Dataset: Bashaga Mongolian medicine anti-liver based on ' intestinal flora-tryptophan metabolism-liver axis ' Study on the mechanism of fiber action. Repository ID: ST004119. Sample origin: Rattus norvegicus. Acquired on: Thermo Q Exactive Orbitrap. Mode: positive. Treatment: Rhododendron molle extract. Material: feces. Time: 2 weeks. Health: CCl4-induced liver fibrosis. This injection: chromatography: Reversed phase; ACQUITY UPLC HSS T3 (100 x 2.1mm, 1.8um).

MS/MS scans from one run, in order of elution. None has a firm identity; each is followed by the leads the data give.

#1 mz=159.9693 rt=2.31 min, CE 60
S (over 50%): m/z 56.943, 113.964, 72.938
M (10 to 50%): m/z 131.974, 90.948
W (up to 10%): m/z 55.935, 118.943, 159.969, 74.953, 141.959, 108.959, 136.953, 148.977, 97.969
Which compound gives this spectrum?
Likely inorganic or metal-containing ion.

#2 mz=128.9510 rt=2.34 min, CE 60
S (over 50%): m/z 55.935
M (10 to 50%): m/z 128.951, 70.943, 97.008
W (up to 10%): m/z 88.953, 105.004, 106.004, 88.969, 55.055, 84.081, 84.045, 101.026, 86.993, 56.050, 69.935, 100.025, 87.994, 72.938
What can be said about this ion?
Likely inorganic or metal-containing ion.

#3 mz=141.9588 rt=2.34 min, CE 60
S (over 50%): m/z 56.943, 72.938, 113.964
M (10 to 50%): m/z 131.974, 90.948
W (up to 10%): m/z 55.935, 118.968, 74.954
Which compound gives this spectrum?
Likely inorganic or metal-containing ion.

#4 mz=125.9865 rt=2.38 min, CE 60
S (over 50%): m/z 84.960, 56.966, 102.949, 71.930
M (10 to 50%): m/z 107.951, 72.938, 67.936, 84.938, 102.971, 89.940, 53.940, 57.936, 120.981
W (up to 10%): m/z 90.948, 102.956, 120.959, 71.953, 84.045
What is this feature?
Likely inorganic or metal-containing ion.

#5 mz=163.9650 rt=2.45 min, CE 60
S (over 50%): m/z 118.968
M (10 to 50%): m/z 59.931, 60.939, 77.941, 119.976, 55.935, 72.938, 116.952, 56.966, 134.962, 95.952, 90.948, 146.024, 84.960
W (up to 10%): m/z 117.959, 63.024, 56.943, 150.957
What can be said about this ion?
Likely inorganic or metal-containing ion.

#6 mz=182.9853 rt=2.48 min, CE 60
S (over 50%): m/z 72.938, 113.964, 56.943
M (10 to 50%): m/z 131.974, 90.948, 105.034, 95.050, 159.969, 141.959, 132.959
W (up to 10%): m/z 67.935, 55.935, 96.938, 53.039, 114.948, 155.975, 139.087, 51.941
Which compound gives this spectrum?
Likely inorganic or metal-containing ion.

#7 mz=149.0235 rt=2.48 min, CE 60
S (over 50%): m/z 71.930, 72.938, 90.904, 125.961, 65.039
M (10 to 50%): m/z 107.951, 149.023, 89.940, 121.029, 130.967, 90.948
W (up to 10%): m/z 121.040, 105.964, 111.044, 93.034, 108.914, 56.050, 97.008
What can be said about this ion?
Likely inorganic or metal-containing ion.

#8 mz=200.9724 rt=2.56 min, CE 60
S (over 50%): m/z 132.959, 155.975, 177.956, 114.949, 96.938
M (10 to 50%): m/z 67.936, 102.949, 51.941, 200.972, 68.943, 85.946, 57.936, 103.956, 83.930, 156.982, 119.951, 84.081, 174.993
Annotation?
Likely inorganic or metal-containing ion.

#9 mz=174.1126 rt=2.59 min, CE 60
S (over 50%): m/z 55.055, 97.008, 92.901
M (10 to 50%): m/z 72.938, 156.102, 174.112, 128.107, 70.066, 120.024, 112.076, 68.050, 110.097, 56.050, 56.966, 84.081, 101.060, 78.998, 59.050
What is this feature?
Best ion formula, uncertain: C8H16NO3+.
Assigned peaks: 174.112 = C8H16NO3+ precursor; 156.102 = C8H14NO2+ (loss of H2O); 128.107 = C7H14NO+ (loss of CH2O2); 112.076 = C6H10NO+ (loss of C2H6O2); 110.097 = C7H12N+ (loss of CH2O2 + H2O); 101.060 = C5H9O2+ (loss of C3H7NO); 84.081 = C5H10N+ (loss of C3H6O3); 70.066 = C4H8N+ (loss of C4H8O3); 68.050 = C4H6N+ (loss of C4H10O3); 59.050 = C3H7O+ (loss of C5H9NO2); 56.050 = C3H6N+ (loss of C5H10O3); 55.055 = C4H7+ (loss of C4H9NO3)

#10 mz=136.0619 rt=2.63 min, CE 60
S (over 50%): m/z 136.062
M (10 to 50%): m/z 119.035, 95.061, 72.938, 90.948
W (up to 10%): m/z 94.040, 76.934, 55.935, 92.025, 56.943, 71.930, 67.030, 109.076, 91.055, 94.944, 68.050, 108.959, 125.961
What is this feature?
Composition C5H6N5+; not identified further.

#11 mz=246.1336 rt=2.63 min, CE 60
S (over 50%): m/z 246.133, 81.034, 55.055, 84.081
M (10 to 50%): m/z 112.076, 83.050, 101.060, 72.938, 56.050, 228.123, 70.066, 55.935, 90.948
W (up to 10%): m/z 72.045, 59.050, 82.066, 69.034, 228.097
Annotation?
Neutral losses: H2O to 228.123, C6H10O5 to 84.081. Fragments with one fitting formula: 112.076 C6H10NO+, 101.060 C5H9O2+, 84.081 C5H10N+, 83.050 C5H7O+, 82.066 C5H8N+, 81.034 C5H5O+, 69.034 C4H5O+. Often a marker: 84.081 (lysine or pipecolate immonium); isomers are possible.

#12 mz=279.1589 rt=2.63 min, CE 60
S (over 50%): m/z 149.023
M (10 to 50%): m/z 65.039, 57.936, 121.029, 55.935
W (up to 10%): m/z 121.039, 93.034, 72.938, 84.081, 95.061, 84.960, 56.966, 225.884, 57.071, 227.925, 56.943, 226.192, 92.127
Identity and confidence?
[M+H]+ of C16H22O4; a weak lead is Dibutyl phthalate, CCCCOC(=O)c1ccccc1C(=O)OCCCC or something close to it.
Assigned peaks: 149.023 = C8H5O3+ (loss of C8H18O); 121.029 = C7H5O2+ (loss of C9H18O2); 93.034 = C6H5O+ (loss of C10H18O3); 65.039 = C5H5+
Candidates for C16H22O4 [M+H]+, with the chance of each: Dibutyl phthalate, CCCCOC(=O)c1ccccc1C(=O)OCCCC (34%); Octyl hydrogen phthalate, CCCCCCCCOC(=O)c1ccccc1C(=O)O (26%); 2-(2-methylheptoxycarbonyl)benzoic acid, CCCCCC(C)COC(=O)c1ccccc1C(=O)O (9%); Diisobutyl phthalate, CC(C)COC(=O)c1ccccc1C(=O)OCC(C)C (3%); Butyl isobutyl phthalate, CCCCOC(=O)c1ccccc1C(=O)OCC(C)C (3%); other (25%)

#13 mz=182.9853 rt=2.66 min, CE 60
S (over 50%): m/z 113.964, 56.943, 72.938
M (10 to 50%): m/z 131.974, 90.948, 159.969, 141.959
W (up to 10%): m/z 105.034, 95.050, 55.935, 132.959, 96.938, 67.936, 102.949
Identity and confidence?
Likely inorganic or metal-containing ion.

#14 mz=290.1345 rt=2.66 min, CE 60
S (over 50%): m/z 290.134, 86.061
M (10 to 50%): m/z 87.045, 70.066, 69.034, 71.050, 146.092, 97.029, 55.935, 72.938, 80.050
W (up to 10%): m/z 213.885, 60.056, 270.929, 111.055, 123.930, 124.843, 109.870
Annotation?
Composition C11H20N3O6+; not identified further. This scan alone may not settle the call.
Assigned peaks: 290.134 = C11H20N3O6+ precursor; 146.092 = C5H12N3O2+ (loss of C6H8O4); 111.055 = C5H7N2O+ (loss of C6H13NO5); 97.029 = C5H5O2+ (loss of C6H15N3O4); 87.045 = C4H7O2+; 86.061 = C4H8NO+; 80.050 = C5H6N+; 71.050 = C4H7O+; 70.066 = C4H8N+; 69.034 = C4H5O+

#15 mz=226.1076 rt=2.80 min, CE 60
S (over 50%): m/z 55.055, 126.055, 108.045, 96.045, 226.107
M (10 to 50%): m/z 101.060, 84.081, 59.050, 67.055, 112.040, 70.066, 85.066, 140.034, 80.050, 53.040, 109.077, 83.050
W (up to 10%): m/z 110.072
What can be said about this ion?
Neutral losses: C6H10O4 to 80.050. Fragments with one fitting formula: 140.034 C6H6NO3+, 126.055 C6H8NO2+, 112.040 C5H6NO2+, 110.072 C5H8N3+, 109.077 C6H9N2+, 108.045 C6H6NO+, 101.060 C5H9O2+, 96.045 C5H6NO+, 85.066 C5H9O+, 84.081 C5H10N+, 83.050 C5H7O+, 80.050 C5H6N+, 70.066 C4H8N+. Often a marker: 84.081 (lysine or pipecolate immonium), 70.066 (proline immonium); isomers are possible.

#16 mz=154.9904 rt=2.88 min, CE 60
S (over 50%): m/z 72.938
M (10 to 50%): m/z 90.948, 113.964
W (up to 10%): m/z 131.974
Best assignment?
Likely inorganic or metal-containing ion.

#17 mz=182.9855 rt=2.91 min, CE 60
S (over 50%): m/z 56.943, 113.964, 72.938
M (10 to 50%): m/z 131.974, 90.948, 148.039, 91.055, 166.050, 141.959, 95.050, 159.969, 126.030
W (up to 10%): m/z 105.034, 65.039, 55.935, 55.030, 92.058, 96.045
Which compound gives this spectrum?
Likely inorganic or metal-containing ion.

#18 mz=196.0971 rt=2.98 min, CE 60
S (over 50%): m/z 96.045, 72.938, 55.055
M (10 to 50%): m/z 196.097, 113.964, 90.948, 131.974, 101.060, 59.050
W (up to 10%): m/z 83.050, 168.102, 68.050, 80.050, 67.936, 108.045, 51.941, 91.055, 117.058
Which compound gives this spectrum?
Best ion formula, uncertain: C10H14NO3+.
Assigned peaks: 196.097 = C10H14NO3+ precursor; 168.102 = C9H14NO2+ (loss of CO); 108.045 = C6H6NO+ (loss of C4H8O2); 101.060 = C5H9O2+ (loss of C5H5NO); 96.045 = C5H6NO+ (loss of C5H8O2); 83.050 = C5H7O+ (loss of C5H7NO2); 80.050 = C5H6N+ (loss of C5H8O3); 68.050 = C4H6N+ (loss of C6H8O3); 59.050 = C3H7O+ (loss of C7H7NO2); 55.055 = C4H7+ (loss of C6H7NO3)

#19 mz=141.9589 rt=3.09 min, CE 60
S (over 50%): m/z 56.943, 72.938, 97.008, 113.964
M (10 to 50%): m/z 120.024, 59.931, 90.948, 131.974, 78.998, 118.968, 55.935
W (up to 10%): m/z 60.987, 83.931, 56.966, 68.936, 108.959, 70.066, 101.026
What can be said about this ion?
Reads as iron adduct ion (FeC3H4NO2+).

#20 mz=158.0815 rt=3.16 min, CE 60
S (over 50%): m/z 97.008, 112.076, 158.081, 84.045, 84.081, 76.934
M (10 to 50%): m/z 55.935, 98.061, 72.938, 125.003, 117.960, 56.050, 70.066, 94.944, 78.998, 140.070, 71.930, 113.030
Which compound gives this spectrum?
Composition C7H12NO3+; not identified further. This scan alone may not settle the call. Much of the strong signal is not assigned to this ion.

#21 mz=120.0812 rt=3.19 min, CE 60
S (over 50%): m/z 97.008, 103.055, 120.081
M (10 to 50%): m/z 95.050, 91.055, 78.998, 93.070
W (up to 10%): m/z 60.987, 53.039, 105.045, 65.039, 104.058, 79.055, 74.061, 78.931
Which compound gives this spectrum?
Composition C8H10N+; not identified further.

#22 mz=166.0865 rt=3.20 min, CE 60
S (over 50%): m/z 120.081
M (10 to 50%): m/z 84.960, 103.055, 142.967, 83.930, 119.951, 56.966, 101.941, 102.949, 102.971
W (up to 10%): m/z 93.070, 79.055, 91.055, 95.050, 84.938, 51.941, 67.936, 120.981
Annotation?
Composition C9H12NO2+; not identified further. Much of the strong signal is not assigned to this ion. The spectrum may be mixed.

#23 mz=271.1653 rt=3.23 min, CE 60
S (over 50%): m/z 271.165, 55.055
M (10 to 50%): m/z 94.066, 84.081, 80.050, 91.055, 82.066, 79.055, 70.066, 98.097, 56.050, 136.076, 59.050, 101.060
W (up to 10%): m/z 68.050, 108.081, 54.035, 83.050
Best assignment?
Best ion formula, uncertain: C13H23N2O4+.
Assigned peaks: 271.165 = C13H23N2O4+ precursor; 136.076 = C8H10NO+ (loss of C5H13NO3); 108.081 = C7H10N+ (loss of C6H13NO4); 101.060 = C5H9O2+ (loss of C8H14N2O2); 98.097 = C6H12N+ (loss of C7H11NO4); 94.066 = C6H8N+ (loss of C7H15NO4); 91.055 = C7H7+ (loss of C6H16N2O4); 84.081 = C5H10N+ (loss of C8H13NO4); 83.050 = C5H7O+ (loss of C8H16N2O3); 82.066 = C5H8N+ (loss of C8H15NO4); 80.050 = C5H6N+ (loss of C8H17NO4); 79.055 = C6H7+ (loss of C7H16N2O4); 70.066 = C4H8N+; 68.050 = C4H6N+; 59.050 = C3H7O+; 56.050 = C3H6N+; 55.055 = C4H7+; 54.035 = C3H4N+
Candidates for C13H22N2O4 [M+H]+, with the chance of each: O=C(O)CCCCN=CCC=NCCCCC(=O)O (in silico) (20%); other (80%)

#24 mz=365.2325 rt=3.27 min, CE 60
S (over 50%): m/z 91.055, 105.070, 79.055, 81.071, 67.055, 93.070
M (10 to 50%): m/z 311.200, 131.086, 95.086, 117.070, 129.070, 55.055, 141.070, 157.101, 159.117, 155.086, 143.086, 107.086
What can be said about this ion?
Fragments with one fitting formula: 159.117 C12H15+, 129.070 C10H9+, 117.070 C9H9+, 107.086 C8H11+, 105.070 C8H9+, 95.086 C7H11+, 93.070 C7H9+, 91.055 C7H7+, 81.071 C6H9+, 79.055 C6H7+. Often a marker: 91.055 (benzyl or tropylium); isomers are possible.

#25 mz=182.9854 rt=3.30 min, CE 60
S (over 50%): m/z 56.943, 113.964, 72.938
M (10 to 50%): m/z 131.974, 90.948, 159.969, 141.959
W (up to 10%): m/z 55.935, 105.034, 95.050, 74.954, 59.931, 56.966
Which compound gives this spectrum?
Likely inorganic or metal-containing ion.
